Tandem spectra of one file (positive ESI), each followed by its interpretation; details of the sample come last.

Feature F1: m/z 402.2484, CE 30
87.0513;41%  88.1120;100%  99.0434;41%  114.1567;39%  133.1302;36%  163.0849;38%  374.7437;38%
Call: Ion formula probably C20H36NO7+. A better scan would help confirm this. The spectrum may be mixed. Eluted at 29.9 min.

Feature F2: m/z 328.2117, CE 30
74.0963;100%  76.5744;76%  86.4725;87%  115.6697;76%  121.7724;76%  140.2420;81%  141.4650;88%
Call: Ion formula probably C17H30NO5+. This ion alone may not settle the call. Some main peaks are unassigned, so the spectrum may be mixed. The spectrum may be mixed. Eluted at 30.0 min.

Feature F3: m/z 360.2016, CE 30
69.9484;51%  93.0697;61%(C7H9+)  99.0443;77%(C5H7O2+)  101.0595;52%(C5H9O2+)  103.1358;50%  113.0598;56%(C6H9O2+)  123.0805;100%(C8H11O+)  290.8340;52%  336.7760;72%
Call: Ion formula probably C17H30NO7+. This ion alone may not settle the call. The spectrum may be mixed. Eluted at 29.9 min.

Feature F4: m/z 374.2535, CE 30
71.0599;55%  74.0964;96%(C4H12N+)  88.1121;100%(C5H14N+)  97.0645;56%(C6H9O+)  99.0445;50%(C5H7O2+)  109.0639;51%(C7H9O+)  113.0590;51%(C6H9O2+)  135.9987;44%
Call: Ion formula probably C19H36NO6+. The spectrum may be mixed. Eluted at 30.0 min.

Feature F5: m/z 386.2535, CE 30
53.0360;29%  68.8788;27%  74.0965;43%(C4H12N+)  88.1120;100%(C5H14N+)  98.0786;25%  109.0641;28%(C7H9O+)  155.0584;25%  291.3363;24%
Call: Ion formula probably C20H36NO6+. The spectrum may be mixed. Eluted at 29.9 min.

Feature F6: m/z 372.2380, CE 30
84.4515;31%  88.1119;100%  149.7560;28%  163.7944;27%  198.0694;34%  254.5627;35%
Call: Ion formula probably C19H34NO6+. This ion alone may not settle the call. The spectrum may be mixed. Eluted at 29.9 min.

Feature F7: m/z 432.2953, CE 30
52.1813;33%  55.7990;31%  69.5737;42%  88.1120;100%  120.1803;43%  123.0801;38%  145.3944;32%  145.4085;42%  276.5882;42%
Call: Ion formula probably C22H42NO7+. A better scan would help confirm this. Some main peaks are unassigned, so the spectrum may be mixed. The spectrum may be mixed. Eluted at 30.0 min.

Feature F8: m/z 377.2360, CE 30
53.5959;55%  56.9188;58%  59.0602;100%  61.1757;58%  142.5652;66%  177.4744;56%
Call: Ion formula probably C18H34NO7+. The selected precursor is its M+1 isotope peak. The spectrum may be mixed. Eluted at 30.0 min.

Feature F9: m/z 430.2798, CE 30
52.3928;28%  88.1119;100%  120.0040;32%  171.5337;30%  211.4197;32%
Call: Ion formula probably C22H40NO7+. This ion alone may not settle the call. The spectrum may be mixed. Eluted at 29.9 min.

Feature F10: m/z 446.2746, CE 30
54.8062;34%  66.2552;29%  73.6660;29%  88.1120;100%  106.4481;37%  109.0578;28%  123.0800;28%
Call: Ion formula probably C22H40NO8+. A better scan would help confirm this. Some main peaks are unassigned, so the spectrum may be mixed. Eluted at 29.9 min.

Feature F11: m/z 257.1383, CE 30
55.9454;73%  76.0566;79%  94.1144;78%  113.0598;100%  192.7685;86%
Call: The ion is C13H21O5+. This ion alone may not settle the call. Some main peaks are unassigned, so the spectrum may be mixed. Eluted at 30.0 min.

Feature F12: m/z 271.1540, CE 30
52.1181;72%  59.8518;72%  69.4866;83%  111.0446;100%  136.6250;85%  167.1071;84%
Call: Ion formula probably C14H23O5+. A better scan would help confirm this. Some main peaks are unassigned, so the spectrum may be mixed. The spectrum may be mixed. Eluted at 29.9 min.

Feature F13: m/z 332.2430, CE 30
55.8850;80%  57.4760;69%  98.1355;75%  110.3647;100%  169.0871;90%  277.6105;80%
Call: Ion formula probably C17H34NO5+. A better scan would help confirm this. Some main peaks are unassigned, so the spectrum may be mixed. The spectrum may be mixed. Eluted at 29.9 min.

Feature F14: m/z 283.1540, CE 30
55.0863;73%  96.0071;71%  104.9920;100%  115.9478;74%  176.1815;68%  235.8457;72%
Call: Ion formula probably C15H23O5+. This ion alone may not settle the call. Some main peaks are unassigned, so the spectrum may be mixed. The spectrum may be mixed. Eluted at 29.9 min.

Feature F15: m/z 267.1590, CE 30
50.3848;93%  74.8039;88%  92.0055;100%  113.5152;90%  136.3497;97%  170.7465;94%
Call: The ion is C15H23O4+. A better scan would help confirm this. Some main peaks are unassigned, so the spectrum may be mixed. Eluted at 29.9 min.

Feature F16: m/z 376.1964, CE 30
59.0605;47%  60.0806;59%  74.0964;60%  88.1121;100%  95.0851;56%(C7H11+)  99.0438;66%(C5H7O2+)  101.0594;68%(C5H9O2+)  109.0665;52%  115.0755;61%(C6H11O2+)  131.0714;43%  189.1012;45%
Call: Ion formula probably C17H30NO8+. A better scan would help confirm this. The spectrum may be mixed. Eluted at 29.9 min.

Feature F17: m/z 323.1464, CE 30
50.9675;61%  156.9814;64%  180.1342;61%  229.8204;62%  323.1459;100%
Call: Ion formula probably C15H24NaO6+. This ion alone may not settle the call. Some main peaks are unassigned, so the spectrum may be mixed. The spectrum may be mixed. Eluted at 30.0 min.

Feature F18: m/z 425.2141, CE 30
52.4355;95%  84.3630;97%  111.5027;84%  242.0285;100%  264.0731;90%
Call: Ion formula probably C20H34NaO8+. This ion alone may not settle the call. Some main peaks are unassigned, so the spectrum may be mixed. Eluted at 29.9 min.

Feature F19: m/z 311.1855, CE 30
95.0861;98%(C7H11+)  124.9013;85%  149.1325;100%(C11H17+)  302.8193;84%
Call: Ion formula probably C17H27O5+. This ion alone may not settle the call. The spectrum may be mixed. Eluted at 30.0 min.

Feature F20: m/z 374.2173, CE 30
59.0606;56%  74.0962;92%(C4H12N+)  88.1119;100%(C5H14N+)  97.0646;48%(C6H9O+)  113.0591;49%(C6H9O2+)  123.0809;55%(C8H11O+)  174.2109;40%  283.2123;40%
Call: Ion formula probably C18H32NO7+. A better scan would help confirm this. The spectrum may be mixed. Eluted at 29.9 min.

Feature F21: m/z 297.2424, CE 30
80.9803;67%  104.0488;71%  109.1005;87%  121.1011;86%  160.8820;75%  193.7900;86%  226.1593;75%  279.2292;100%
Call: Ion formula probably C18H33O3+. The spectrum may be mixed. Eluted at 29.9 min.

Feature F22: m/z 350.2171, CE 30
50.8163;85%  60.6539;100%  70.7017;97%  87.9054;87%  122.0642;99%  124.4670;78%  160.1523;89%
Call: The ion is C16H32NO7+. A better scan would help confirm this. Some main peaks are unassigned, so the spectrum may be mixed. Eluted at 29.9 min.

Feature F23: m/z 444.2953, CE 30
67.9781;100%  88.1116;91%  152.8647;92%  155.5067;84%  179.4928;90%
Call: Ion formula probably C23H42NO7+. A better scan would help confirm this. Some main peaks are unassigned, so the spectrum may be mixed. The spectrum may be mixed. Eluted at 30.0 min.

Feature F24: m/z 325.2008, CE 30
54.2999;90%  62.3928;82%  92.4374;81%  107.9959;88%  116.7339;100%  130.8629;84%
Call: The ion is C18H29O5+. A better scan would help confirm this. Some main peaks are unassigned, so the spectrum may be mixed. The spectrum may be mixed. Eluted at 29.9 min.

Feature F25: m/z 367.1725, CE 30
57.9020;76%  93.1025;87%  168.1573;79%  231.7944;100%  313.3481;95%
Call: Ion formula probably C17H28NaO7+. This ion alone may not settle the call. Some main peaks are unassigned, so the spectrum may be mixed. The spectrum may be mixed. Eluted at 29.9 min.

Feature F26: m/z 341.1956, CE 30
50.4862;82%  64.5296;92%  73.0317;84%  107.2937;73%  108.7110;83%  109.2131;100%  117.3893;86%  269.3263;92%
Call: Ion formula probably C18H29O6+. A better scan would help confirm this. Some main peaks are unassigned, so the spectrum may be mixed. The spectrum may be mixed. Eluted at 30.0 min.

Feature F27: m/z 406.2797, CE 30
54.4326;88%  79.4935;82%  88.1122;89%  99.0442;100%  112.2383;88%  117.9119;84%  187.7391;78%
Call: Ion formula probably C20H40NO7+. Some main peaks are unassigned, so the spectrum may be mixed. The spectrum may be mixed. Eluted at 30.0 min.

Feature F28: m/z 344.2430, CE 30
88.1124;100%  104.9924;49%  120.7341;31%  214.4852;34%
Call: Ion formula probably C18H34NO5+. A better scan would help confirm this. Some main peaks are unassigned, so the spectrum may be mixed. The spectrum may be mixed. Eluted at 29.9 min.

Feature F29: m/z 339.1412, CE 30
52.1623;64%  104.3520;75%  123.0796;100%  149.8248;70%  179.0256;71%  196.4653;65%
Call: Ion formula probably C15H24NaO7+. This ion alone may not settle the call. Some main peaks are unassigned, so the spectrum may be mixed. The spectrum may be mixed. Eluted at 29.9 min.

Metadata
Organism: Caenorhabditis elegans
Mass spectrometer: Thermo Orbitrap ID-X Tribrid
Study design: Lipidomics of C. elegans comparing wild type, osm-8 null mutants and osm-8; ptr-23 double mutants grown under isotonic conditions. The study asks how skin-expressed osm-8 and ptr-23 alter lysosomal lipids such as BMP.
Genotype: wild type
Method: positive mode lipidomics, C18
Time: day 1 adult
Medium: NGM plates with OP50, 51 mM NaCl
Material: whole worms (day 1 adults)
Dataset: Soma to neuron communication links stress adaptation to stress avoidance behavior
